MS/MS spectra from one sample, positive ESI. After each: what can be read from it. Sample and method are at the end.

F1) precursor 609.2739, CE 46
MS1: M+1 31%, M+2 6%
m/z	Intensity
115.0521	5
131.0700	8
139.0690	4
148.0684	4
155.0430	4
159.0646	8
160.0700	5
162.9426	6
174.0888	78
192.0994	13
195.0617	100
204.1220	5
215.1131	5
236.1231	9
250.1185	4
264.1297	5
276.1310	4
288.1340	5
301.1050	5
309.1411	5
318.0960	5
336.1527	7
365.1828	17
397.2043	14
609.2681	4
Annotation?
Composition C33H41N2O9+; not identified further. Retention time: 592 s.

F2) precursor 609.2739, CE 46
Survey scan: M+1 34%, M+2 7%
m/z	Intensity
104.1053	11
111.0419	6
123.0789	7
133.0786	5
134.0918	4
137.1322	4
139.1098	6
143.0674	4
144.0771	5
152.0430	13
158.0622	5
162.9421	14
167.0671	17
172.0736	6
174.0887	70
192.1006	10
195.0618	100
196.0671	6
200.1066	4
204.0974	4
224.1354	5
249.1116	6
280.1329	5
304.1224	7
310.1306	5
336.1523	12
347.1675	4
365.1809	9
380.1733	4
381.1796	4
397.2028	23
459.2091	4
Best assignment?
Composition C33H41N2O9+; not identified further. A better scan would help confirm this. Retention time: 584 s.

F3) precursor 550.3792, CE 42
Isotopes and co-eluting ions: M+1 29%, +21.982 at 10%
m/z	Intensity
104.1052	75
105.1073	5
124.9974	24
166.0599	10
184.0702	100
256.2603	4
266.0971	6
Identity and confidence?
Composition C28H57NO7P+; not identified further. A better scan would help confirm this. Retention time: 593 s.

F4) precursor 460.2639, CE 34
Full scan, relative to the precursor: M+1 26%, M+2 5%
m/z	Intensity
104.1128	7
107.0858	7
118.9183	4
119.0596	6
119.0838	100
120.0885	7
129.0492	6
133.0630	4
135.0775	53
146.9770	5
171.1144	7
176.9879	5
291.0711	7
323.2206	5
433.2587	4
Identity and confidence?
Low-mass fragments fit 119.0838 C9H11+, 119.0596 C7H7N2+. Retention time: 589 s.

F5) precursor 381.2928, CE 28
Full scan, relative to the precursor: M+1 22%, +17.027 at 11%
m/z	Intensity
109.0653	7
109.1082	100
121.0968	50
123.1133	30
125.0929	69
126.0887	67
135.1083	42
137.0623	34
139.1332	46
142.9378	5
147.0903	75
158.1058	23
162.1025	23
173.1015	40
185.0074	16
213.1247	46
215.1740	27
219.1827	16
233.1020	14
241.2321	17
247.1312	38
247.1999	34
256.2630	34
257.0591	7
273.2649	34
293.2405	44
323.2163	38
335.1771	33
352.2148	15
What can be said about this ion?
Low-mass fragments fit 173.1015 C6H13N4O2+, 147.0903 C9H11N2+. Retention time: 589 s.

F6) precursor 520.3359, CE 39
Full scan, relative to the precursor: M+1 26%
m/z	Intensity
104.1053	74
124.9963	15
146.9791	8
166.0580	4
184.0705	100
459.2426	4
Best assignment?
Ion C26H51NO7P+, likely [M+H]+ of C26H50NO7P; structure open. Confidence 0.95. Retention time: 586 s.
Fragment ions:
m/z 184.0705 C9H12O4+•
m/z 104.1053 C5H14NO+

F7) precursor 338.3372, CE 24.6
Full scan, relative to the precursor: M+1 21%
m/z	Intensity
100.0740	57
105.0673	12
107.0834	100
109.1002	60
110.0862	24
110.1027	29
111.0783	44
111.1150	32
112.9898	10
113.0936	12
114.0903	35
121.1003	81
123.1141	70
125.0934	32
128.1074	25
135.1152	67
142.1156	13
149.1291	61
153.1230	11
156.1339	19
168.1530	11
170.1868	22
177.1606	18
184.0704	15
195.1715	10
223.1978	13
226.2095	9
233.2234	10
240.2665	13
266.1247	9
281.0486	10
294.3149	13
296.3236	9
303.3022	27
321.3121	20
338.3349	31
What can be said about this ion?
Composition C22H44NO+; not identified further. A better scan would help confirm this. Much of the strong signal is not assigned to this ion. Retention time: 586 s.

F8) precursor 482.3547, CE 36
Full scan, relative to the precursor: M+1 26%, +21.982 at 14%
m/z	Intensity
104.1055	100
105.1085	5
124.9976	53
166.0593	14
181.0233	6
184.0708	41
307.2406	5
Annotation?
Tentatively the lipid LPC O-16:0 (C24H52NO6P, [M+H]+). A better scan would help confirm this. Confidence 0.67. Retention time: 590 s.
Fragment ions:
m/z 184.0708 C5H15NO4P+
m/z 104.1055 C5H14NO+

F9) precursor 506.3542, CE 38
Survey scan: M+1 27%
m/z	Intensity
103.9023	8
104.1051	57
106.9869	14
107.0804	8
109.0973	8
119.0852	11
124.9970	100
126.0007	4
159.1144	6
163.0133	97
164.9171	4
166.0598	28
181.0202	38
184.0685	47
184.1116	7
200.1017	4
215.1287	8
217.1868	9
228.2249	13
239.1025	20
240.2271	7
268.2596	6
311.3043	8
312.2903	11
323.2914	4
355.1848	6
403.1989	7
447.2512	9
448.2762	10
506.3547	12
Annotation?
Composition C26H53NO6P+; not identified further. A better scan would help confirm this. Retention time: 584 s.

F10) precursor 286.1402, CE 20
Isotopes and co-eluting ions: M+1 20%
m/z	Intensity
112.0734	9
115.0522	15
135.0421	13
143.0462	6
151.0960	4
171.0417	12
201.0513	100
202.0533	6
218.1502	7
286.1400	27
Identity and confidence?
Composition C17H20NO3+; not identified further. A better scan would help confirm this. Much of the strong signal is not assigned to this ion. Retention time: 580 s.

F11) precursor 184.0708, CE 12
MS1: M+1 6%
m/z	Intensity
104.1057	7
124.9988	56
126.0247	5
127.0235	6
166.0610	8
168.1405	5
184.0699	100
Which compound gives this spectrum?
Mass differences fit H2O to 166.0610, HPO3 to 104.1057. Low-mass fragments fit 104.1057 C5H14NO+. Retention time: 587 s.

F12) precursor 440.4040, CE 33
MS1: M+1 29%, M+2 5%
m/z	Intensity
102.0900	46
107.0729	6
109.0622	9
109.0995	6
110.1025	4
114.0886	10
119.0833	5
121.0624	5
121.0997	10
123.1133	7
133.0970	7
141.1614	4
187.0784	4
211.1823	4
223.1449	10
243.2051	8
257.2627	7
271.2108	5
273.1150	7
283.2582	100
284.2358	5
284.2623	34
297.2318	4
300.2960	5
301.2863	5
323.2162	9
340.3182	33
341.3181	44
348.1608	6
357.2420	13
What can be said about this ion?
Ion formula probably C27H54NO3+. A better scan would help confirm this. Much of the strong signal is not assigned to this ion. Retention time: 584 s.

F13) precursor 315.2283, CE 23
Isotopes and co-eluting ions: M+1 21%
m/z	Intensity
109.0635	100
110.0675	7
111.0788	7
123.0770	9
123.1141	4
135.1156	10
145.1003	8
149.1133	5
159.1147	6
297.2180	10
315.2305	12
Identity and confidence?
Tentatively progesterone, CC(=O)C1CCC2C3CCC4=CC(=O)CCC4(C)C3CCC12C (C21H30O2, [M+H]+). Likely class: Steroids and steroid derivatives. Confidence 0.57. Retention time: 586 s.
Candidates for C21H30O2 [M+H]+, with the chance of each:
progesterone, CC(=O)C1CCC2C3CCC4=CC(=O)CCC4(C)C3CCC12C (0.57)
C=C1CCC(O)CC1=CC=C1CCCC2(C)C(C(C)=O)CCC12 (0.08)
CC(=O)C1CCC2C1CCC1(C)C2CCC2=CC(=O)CCC21C (0.07)
CC(C)C12CCC3C(CCC4=CC(=O)CCC43C)C1CCC2=O (0.04)
something else (0.24)
Fragment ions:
m/z 315.2305 C21H31O2+ precursor
m/z 297.2180 C21H29O+ (loss of H2O)
m/z 159.1147 C12H15+ (loss of C9H16O2)
m/z 145.1003 C11H13+ (loss of C10H18O2)
m/z 135.1156 C10H15+ (loss of C11H16O2)
m/z 111.0788 C7H11O+
m/z 109.0635 C7H9O+

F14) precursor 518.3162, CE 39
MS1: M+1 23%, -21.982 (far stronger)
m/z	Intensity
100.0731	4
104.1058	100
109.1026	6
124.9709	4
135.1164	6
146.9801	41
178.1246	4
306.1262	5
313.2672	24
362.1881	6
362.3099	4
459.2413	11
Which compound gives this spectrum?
Likely the lipid LPC 16:0 (C24H50NO7P, [M+Na]+). A better scan would help confirm this. Confidence 0.87. Retention time: 586 s.
Fragment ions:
m/z 146.9801 C2H5NaO4P+
m/z 135.1164 C10H15+
m/z 104.1058 C5H14NO+

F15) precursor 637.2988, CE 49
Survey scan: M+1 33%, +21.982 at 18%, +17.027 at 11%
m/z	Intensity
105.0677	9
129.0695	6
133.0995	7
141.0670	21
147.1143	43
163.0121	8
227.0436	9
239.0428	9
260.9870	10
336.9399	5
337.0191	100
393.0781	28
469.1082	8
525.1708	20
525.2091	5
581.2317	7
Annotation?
Low-mass fragments fit 133.0995 C10H13+, 129.0695 C10H9+. Retention time: 584 s.

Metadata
Organism or sample type: Homo sapiens
MS platform: Agilent 6550 QTOF
Run details: material: follicular fluid; method: RPLC positive mode; fertility status: Control; sample source: Follicular fluid
Project: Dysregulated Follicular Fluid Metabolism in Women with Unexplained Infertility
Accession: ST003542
